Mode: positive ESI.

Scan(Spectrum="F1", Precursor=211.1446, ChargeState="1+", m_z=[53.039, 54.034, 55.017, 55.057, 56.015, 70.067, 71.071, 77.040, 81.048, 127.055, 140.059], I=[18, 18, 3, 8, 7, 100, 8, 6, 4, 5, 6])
Ion formula C11H19N2O2+; adduct and structure open. This scan alone may not settle the call. Some main peaks are unassigned, so the spectrum may be mixed. RT = 1.2 min

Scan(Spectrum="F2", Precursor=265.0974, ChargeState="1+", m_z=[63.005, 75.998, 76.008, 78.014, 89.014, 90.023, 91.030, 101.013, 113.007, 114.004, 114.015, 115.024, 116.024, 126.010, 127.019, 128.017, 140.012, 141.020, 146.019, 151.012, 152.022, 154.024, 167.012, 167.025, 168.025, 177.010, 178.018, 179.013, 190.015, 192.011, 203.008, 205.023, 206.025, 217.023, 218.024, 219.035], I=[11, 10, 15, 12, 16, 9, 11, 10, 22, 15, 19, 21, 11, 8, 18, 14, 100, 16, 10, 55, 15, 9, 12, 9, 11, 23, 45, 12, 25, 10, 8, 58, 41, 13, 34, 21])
Ion formula C16H13N2O2+; adduct and structure open. This scan alone may not settle the call. Some main peaks are unassigned, so the spectrum may be mixed. RT = 1.3 min

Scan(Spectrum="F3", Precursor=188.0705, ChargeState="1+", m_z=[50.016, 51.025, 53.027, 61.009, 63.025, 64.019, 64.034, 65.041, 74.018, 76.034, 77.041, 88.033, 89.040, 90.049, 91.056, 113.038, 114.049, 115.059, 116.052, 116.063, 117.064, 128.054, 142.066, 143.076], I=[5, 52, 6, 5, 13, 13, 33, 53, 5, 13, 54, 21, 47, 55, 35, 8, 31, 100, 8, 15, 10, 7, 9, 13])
Ion formula C11H10NO2+; adduct and structure open. This scan alone may not settle the call. Some main peaks are unassigned, so the spectrum may be mixed. RT = 1.2 min

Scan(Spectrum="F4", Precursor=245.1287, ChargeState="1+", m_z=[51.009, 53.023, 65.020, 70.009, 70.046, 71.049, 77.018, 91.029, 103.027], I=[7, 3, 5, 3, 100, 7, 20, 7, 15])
Tentative composition C14H17N2O2+. This scan alone may not settle the call. Some main peaks are unassigned, so the spectrum may be mixed. RT = 1.3 min

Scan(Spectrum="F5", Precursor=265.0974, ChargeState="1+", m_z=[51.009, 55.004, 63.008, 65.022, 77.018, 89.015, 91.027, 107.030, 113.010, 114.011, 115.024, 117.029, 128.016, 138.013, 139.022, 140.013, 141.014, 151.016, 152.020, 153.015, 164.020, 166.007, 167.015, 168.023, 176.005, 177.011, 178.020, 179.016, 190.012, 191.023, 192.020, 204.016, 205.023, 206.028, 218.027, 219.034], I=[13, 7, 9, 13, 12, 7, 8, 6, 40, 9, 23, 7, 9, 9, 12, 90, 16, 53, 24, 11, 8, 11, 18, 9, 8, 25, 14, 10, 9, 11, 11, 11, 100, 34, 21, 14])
Tentative composition C16H13N2O2+. This scan alone may not settle the call. Some main peaks are unassigned, so the spectrum may be mixed. RT = 1.2 min

Scan(Spectrum="F6", Precursor=211.1446, ChargeState="1+", m_z=[56.049, 62.015, 65.040, 68.053, 70.066, 71.072, 80.050, 94.067, 110.062, 125.075], I=[9, 10, 14, 22, 100, 6, 7, 14, 10, 6], label=["C3H6N+", "", "C5H5+", "", "C4H8N+", "", "C5H6N+", "", "", ""])
C11H19N2O2+; most likely C11H18N2O2 as [M+H]+. No structure assigned. Class: Carboxylic acids and derivatives. This scan alone may not settle the call. (p = 0.81). RT = 1.2 min.
Possible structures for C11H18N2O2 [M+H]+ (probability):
  0.41 Cyclo(proline-leucine), CC(C)CC1NC(=O)C2CCCN2C1=O
  0.59 not listed

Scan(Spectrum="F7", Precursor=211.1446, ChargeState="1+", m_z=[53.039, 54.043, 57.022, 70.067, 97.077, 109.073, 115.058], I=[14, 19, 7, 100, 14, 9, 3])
Ion formula C11H19N2O2+; adduct and structure open. This scan alone may not settle the call. Some main peaks are unassigned, so the spectrum may be mixed. RT = 1.2 min

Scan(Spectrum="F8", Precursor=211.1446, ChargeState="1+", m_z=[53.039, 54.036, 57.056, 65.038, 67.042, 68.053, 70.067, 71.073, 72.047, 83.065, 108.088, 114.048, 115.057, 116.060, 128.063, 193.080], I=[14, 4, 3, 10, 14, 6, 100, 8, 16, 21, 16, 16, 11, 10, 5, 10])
C11H19N2O2+; most likely C11H18N2O2 as [M+H]+. No structure assigned. Some main peaks are unassigned, so the spectrum may be mixed. RT = 1.2 min

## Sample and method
Organism: Antarctic bacteria
Acquired on: Agilent QTOF
Medium: YES
Study: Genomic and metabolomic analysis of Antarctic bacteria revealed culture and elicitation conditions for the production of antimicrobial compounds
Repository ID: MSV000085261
